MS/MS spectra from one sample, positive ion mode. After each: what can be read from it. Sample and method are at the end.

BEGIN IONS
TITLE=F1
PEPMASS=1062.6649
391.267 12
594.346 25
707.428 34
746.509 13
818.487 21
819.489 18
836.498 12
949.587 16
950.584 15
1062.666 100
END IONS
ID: Ion formula probably C52H93N7NaO14+. Estimated probability 0.86. Elutes at 6.9 min.

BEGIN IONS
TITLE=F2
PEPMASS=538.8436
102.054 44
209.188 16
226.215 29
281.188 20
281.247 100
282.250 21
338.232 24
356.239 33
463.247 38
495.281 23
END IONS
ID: Low-mass fragments fit 102.054 C4H8NO2+. Formula: undetermined. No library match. Elutes at 7.2 min.

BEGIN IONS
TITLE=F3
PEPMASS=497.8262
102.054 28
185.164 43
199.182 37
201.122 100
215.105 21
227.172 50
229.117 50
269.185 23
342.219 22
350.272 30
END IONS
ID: Low-mass fragments fit 102.054 C4H8NO2+. Formula: undetermined. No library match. Elutes at 7.4 min.

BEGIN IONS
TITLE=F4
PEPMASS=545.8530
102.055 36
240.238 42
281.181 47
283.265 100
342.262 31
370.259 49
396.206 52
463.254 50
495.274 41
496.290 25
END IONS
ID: Low-mass fragments fit 102.055 C4H8NO2+. Formula: undetermined. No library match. Elutes at 7.4 min.

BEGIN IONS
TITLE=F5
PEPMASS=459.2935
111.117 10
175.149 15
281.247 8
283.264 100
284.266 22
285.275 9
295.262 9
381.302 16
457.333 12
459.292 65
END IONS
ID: Ion formula probably C24H43O8+. Estimated probability 0.58. Elutes at 7.5 min.
Peaks:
459.292 = precursor
295.262 = C19H35O2+ (C5H8O6 lost)
283.264 = C18H35O2+ (C6H8O6 lost)
281.247 = C18H33O2+ (C6H10O6 lost)
111.117 = C8H15+

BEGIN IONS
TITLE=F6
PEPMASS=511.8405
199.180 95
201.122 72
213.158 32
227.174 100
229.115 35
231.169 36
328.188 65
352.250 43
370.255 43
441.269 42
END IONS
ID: Formula: undetermined. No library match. Elutes at 7.9 min.

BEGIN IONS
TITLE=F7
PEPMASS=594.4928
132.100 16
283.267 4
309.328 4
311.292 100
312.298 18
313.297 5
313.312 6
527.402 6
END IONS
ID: Ion formula probably C32H68NO8+. Estimated probability 0.58. Elutes at 8.3 min.
Peaks:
311.292 = C20H39O2+

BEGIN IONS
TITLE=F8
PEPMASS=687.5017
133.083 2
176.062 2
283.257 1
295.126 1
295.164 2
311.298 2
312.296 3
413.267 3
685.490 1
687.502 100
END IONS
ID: Formula: undetermined. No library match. Elutes at 8.4 min.

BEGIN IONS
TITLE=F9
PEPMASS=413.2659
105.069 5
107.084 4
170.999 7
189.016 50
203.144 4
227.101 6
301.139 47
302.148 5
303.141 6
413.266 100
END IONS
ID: Tentatively Dioctyl Phthalate, CCCCCCCCOC(=O)c1ccccc1C(=O)OCCCCCCCC or a related isomer (C24H38O4, [M+Na]+). Estimated probability 0.55. Elutes at 8.4 min.
Peaks:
413.266 = precursor
301.139 = C16H22NaO4+ (C8H16 lost)
203.144 = C14H19O+
189.016 = C8H6NaO4+
105.069 = C8H9+
Ranked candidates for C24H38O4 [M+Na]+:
Dioctyl Phthalate, CCCCCCCCOC(=O)c1ccccc1C(=O)OCCCCCCCC 0.34
Diisooctyl phthalate, CC(C)CCCCCOC(=O)c1ccccc1C(=O)OCCCCCC(C)C 0.26
CCCCCCC(C)OC(=O)c1ccccc1C(=O)OC(C)CCCCCC 0.06
bis(2-methylheptyl) benzene-1,2-dicarboxylate, CCCCCC(C)COC(=O)c1ccccc1C(=O)OCC(C)CCCCC 0.03
not listed 0.31

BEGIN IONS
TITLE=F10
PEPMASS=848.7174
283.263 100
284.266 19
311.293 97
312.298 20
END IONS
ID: [M+NH4]+ of C48H94O10; probably CCCCCCCCCCCCCCCCCC(=O)OCCOCCOCCOCCOCCOCCOCCOC(=O)CCCCCCCCCCCCCCC or a near isomer. Estimated probability 0.75. Elutes at 8.5 min.
Peaks:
311.293 = C20H39O2+
283.263 = C18H35O2+
Ranked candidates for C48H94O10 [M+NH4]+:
CCCCCCCCCCCCCCCCCC(=O)OCCOCCOCCOCCOCCOCCOCCOC(=O)CCCCCCCCCCCCCCC 0.75
not listed 0.25

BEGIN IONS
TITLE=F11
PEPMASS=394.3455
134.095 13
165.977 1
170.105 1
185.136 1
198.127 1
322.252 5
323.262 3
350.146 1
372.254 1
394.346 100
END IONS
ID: Likely DODPA, CC(C)(C)CC(C)(C)c1ccc(Nc2ccc(C(C)(C)CC(C)(C)C)cc2)cc1 (C28H43N, [M+H]+). Likely class: Benzene and substituted derivatives. This scan alone may not settle the call. Estimated probability 0.76. Elutes at 9.0 min.
Peaks:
394.346 = precursor
322.252 = C23H32N+ (*C(C)(C)c1ccc(Nc2ccc(C(C)(C)CC(C)(C)C)cc2)cc1)
198.127 = C14H16N+ (C14H28 lost)
134.095 = C9H12N+
Ranked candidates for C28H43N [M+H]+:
DODPA, CC(C)(C)CC(C)(C)c1ccc(Nc2ccc(C(C)(C)CC(C)(C)C)cc2)cc1 0.76
not listed 0.24

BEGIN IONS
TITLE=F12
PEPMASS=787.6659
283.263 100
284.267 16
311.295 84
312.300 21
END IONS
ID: Tentatively CCCCCCCCCCCCCCCCCC(=O)OCCOCCOCCOCCOCCOCCOC(=O)CCCCCCCCCCCCCCC or a related isomer (C46H90O9, [M+H]+). Estimated probability 0.65. Elutes at 9.0 min.
Peaks:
311.295 = C20H39O2+
283.263 = C18H35O2+
Ranked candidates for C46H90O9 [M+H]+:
CCCCCCCCCCCCCCCCCC(=O)OCCOCCOCCOCCOCCOCCOC(=O)CCCCCCCCCCCCCCC 0.65
not listed 0.35

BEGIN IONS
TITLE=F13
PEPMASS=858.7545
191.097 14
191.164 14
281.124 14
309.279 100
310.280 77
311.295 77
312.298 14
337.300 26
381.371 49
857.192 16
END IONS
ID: Ion formula probably C54H100NO6+. Elutes at 9.3 min.
Peaks:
381.371 = C25H49O2+
311.295 = C20H39O2+
309.279 = C20H37O2+
191.164 = C10H23O3+

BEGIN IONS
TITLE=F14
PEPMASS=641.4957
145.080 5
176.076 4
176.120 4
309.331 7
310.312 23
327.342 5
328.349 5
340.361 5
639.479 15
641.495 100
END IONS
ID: Formula: undetermined. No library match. Elutes at 9.4 min.

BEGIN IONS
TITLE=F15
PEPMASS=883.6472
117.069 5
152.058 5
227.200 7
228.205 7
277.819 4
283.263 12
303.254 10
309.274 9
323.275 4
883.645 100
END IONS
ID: Formula: undetermined. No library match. Elutes at 9.9 min.

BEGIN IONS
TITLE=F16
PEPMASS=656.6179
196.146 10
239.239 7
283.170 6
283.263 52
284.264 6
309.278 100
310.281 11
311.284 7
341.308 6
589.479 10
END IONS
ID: Ion formula probably C40H82NO5+. Elutes at 10.6 min.
Peaks:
309.278 = C20H37O2+
283.263 = C18H35O2+

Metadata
Organism or sample type: Actinomycetes
Preparation in this study: Actinomycete culture extracts (ethyl acetate, DCM/MeOH and other fractions); UltiMate 3000 UPLC with Bruker Maxis Q-TOF, ESI.
Project: T ISH SEVEN STRAIN MODELLING
MassIVE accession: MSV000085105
